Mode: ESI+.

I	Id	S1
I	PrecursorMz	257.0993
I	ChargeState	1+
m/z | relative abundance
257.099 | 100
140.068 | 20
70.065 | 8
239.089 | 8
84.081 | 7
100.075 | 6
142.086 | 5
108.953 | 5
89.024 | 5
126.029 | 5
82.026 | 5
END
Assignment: Mass differences fit H2O to 239.089. Low-mass fragments fit 100.075 C5H10NO+, 84.081 C5H10N+, 70.065 C4H8N+. Often a marker: 84.081 (lysine or pipecolate immonium), 70.065 (proline immonium); isomers are possible. No confident formula. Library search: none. RT = 27 s

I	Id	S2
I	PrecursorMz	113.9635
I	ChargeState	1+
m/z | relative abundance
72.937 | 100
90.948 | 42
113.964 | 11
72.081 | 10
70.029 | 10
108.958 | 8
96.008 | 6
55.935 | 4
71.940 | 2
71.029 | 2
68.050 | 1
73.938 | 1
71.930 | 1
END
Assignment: Reads as iron adduct ion (FeC2H4NO+). RT = 25 s

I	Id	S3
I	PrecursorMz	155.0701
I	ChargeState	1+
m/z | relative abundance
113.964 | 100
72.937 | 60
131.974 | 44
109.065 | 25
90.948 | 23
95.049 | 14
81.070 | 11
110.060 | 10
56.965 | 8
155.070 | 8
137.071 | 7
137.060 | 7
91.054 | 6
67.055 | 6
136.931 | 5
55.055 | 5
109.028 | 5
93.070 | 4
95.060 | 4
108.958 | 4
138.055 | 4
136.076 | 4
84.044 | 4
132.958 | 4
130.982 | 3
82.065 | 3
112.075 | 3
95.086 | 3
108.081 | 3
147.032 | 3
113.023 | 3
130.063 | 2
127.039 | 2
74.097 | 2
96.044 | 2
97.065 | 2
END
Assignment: Composition C8H11O3+; not identified further. Some main peaks are unassigned, so the spectrum may be mixed. RT = 30 s

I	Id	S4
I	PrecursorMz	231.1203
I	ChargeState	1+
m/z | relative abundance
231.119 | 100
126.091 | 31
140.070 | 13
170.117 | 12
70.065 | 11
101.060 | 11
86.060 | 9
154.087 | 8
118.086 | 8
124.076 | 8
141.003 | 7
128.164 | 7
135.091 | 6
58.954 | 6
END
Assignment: Low-mass fragments fit 135.091 C8H11N2+, 126.091 C7H12NO+, 86.060 C4H8NO+, 70.065 C4H8N+. Often a marker: 70.065 (proline immonium); isomers are possible. No confident formula. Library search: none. RT = 30 s

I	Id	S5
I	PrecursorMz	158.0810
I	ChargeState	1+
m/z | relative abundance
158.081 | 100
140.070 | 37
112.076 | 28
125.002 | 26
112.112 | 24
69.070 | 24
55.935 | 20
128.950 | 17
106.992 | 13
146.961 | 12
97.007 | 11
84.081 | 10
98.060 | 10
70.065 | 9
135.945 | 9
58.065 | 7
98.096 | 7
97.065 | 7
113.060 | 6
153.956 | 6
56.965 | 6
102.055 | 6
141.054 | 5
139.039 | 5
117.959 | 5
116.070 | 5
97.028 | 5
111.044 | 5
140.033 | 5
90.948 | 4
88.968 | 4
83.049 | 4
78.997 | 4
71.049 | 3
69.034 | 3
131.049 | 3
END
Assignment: C7H12NO3+; most likely C7H11NO3 as [M+H]+. No structure assigned. RT = 30 s.
Peak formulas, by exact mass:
- 58.065 C3H8N+
- 69.034 C4H5O+ (C3H7NO2 lost)
- 69.070 C5H9+ (C2H3NO3 lost)
- 70.065 C4H8N+ (C3H4O3 lost)
- 71.049 C4H7O+ (C3H5NO2 lost)
- 83.049 C5H7O+ (C2H5NO2 lost)
- 84.081 C5H10N+ (C2H2O3 lost)
- 97.028 C5H5O2+ (C2H7NO lost)
- 97.065 C6H9O+ (CH3NO2 lost)
- 98.060 C5H8NO+ (C2H4O2 lost)
- 102.055 C4H8NO2+ (C3H4O lost)
- 111.044 C6H7O2+ (CH5NO lost)
- 112.076 C6H10NO+ (CH2O2 lost)
- 113.060 C6H9O2+ (CH3NO lost)
- 116.070 C5H10NO2+ (C2H2O lost)
- 140.070 C7H10NO2+ (H2O lost)
- 141.054 C7H9O3+ (NH3 lost)
- 158.081 C7H12NO3+ (precursor)

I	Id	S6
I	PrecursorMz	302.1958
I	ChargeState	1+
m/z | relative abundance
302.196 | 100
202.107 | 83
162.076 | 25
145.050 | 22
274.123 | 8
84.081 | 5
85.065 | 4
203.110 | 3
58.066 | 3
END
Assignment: [M+H]+ of C15H27NO5, probably CC1(C)CC(O)CC(C)(C)N1CCOC(=O)CCC(=O)O. RT = 31 s.
Peak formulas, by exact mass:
- 84.081 C5H10N+ tetrahydropyridinium (piperidine type)
- 85.065 C5H9O+
- 145.050 C6H9O4+ (piece *CCOC(=O)CCC(=O)O)
- 162.076 C6H12NO4+
- 202.107 C9H16NO4+
- 302.196 C15H28NO5+ (precursor)
Structure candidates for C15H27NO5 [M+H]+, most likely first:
- CC1(C)CC(O)CC(C)(C)N1CCOC(=O)CCC(=O)O, p=73%
- not listed, p=27%

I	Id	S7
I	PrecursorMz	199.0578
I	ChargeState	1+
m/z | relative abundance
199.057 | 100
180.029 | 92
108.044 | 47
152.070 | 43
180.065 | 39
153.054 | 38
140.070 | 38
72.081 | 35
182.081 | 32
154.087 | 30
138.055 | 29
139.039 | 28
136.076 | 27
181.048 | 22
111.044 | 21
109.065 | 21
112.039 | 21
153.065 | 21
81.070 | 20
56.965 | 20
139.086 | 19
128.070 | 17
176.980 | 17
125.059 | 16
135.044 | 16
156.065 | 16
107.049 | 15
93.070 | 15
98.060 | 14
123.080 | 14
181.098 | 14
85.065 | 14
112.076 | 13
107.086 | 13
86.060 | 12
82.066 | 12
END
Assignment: Mass differences fit H2O to 181.048. Low-mass fragments fit 153.065 C7H9N2O2+, 153.054 C8H9O3+, 125.059 C7H9O2+, 108.044 C6H6NO+, 85.065 C5H9O+. No confident formula. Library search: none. RT = 28 s

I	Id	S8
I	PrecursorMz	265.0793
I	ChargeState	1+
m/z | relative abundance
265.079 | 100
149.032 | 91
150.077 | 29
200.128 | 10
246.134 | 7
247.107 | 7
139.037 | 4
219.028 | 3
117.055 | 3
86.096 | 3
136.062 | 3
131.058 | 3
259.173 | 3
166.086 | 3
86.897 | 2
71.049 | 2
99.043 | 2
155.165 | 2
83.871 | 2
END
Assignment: Tentatively Thymidine, Cc1cn(C2CC(O)C(CO)O2)c(=O)[nH]c1=O (C10H14N2O5, [M+Na]+). Class: Pyrimidine nucleosides. RT = 29 s.
Peak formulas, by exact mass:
- 139.037 C5H8NaO3+
- 149.032 C5H6N2NaO2+
- 265.079 C10H14N2NaO5+ (precursor)
Structure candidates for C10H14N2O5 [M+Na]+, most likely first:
- Thymidine, Cc1cn(C2CC(O)C(CO)O2)c(=O)[nH]c1=O, p=51%
- Cc1cn(C2OCC(O)C2CO)c(=O)nc1O, p=7%
- not listed, p=42%

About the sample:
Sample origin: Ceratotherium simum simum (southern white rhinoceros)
Instrument: Q Exactive
Study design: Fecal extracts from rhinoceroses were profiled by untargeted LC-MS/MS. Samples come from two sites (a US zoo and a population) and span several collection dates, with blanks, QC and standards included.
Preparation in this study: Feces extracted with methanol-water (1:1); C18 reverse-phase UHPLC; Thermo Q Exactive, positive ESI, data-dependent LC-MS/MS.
Sex: male
Health: healthy
Method: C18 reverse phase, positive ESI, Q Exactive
Extract: methanol-water (1:1)
Material: feces
Data set: SD Zoo - Rhino fecal samples 2019
Keywords: Rhino, fecal
MassIVE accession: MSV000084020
